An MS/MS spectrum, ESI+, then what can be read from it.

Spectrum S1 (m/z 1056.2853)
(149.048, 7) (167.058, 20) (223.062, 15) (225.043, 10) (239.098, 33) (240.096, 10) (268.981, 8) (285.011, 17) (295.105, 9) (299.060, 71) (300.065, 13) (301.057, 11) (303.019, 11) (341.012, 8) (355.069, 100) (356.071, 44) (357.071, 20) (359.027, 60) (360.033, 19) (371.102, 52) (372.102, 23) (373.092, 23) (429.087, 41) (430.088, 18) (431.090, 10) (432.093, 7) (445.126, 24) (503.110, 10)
Likely siloxane background ion. Elutes at 11.1 min.

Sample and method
Sample origin: Acer (maple)
Acquired on: maXis
Study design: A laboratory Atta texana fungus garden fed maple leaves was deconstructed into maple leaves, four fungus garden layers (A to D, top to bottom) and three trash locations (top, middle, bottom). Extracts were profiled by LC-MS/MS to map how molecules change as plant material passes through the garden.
Sample: method: C18 reversed phase LC, maXis Q-TOF, ESI positive; extract: dichloromethane-methanol (2:1); material: maple leaves
Title: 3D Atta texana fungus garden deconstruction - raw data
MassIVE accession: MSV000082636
